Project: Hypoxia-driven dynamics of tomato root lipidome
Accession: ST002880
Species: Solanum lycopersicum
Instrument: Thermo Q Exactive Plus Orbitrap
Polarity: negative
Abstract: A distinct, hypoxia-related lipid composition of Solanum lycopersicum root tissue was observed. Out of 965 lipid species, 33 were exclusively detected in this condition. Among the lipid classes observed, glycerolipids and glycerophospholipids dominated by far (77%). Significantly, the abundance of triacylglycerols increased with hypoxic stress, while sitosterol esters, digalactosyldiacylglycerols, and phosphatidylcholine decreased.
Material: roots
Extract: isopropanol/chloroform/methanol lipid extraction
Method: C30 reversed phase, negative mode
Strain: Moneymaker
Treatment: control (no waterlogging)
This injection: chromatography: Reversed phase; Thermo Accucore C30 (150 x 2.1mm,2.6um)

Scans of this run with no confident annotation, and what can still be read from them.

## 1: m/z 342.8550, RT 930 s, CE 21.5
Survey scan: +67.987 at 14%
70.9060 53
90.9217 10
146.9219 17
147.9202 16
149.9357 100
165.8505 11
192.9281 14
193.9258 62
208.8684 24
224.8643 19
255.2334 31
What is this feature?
Likely inorganic or metal-containing ion. Estimated probability 0.80.

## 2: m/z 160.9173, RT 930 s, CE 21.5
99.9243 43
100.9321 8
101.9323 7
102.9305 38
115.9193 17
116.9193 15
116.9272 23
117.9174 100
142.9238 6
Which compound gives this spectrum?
Likely inorganic or metal-containing ion. Estimated probability 0.80. The spectrum may be mixed.

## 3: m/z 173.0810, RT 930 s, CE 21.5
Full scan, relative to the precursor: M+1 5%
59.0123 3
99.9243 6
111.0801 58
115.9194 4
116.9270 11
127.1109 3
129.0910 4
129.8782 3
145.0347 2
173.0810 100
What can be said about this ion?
Likely inorganic or metal-containing ion. A better scan would help confirm this. Estimated probability 0.78.

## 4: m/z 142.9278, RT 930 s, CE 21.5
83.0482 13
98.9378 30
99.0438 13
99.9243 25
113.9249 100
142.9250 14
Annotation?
Likely inorganic or metal-containing ion. Estimated probability 0.80. The spectrum may be mixed.

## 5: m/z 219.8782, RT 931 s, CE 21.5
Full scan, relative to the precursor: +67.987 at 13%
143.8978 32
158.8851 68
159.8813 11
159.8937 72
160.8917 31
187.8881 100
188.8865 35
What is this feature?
Likely inorganic or metal-containing ion. Estimated probability 0.80.

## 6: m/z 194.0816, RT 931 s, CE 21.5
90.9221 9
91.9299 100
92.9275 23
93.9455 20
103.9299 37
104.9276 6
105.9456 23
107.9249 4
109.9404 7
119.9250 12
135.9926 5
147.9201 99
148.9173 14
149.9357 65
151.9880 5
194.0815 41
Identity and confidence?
Likely inorganic or metal-containing ion. Estimated probability 0.80. The spectrum may be mixed.

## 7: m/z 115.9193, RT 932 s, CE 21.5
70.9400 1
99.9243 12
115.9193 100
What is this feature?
Likely inorganic or metal-containing ion. A better scan would help confirm this. Estimated probability 0.78.

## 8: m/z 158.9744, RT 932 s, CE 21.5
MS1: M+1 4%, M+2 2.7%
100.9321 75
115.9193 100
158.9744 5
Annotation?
Likely inorganic or metal-containing ion. Estimated probability 0.80.

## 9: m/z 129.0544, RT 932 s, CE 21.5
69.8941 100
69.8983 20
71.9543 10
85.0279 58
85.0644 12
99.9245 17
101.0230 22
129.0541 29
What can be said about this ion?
Unassigned. The spectrum may be mixed.

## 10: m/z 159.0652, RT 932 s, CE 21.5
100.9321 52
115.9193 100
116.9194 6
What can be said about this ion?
Likely inorganic or metal-containing ion. Estimated probability 0.80. The spectrum may be mixed.

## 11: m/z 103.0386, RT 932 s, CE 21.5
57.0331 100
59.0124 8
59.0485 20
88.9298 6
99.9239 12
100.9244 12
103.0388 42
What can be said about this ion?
Precursor loses CO2 to 59.0485, CH2O2 to 57.0331.

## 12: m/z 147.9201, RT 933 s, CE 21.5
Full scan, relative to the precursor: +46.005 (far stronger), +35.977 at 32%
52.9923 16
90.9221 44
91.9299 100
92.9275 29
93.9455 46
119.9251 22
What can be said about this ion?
Likely inorganic or metal-containing ion. Estimated probability 0.80.

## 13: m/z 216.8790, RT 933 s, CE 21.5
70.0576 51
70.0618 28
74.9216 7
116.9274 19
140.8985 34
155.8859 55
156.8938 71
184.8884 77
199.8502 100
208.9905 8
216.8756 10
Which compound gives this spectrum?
Likely inorganic or metal-containing ion. Estimated probability 0.80. The spectrum may be mixed.

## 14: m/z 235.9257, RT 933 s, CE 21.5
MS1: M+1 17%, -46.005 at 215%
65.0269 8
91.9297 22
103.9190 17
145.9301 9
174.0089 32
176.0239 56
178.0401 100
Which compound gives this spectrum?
Likely inorganic or metal-containing ion. A better scan would help confirm this. Estimated probability 0.78.

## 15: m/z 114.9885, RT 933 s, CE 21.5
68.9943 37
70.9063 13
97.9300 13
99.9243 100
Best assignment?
Likely inorganic or metal-containing ion. A better scan would help confirm this. Estimated probability 0.78. The spectrum may be mixed.
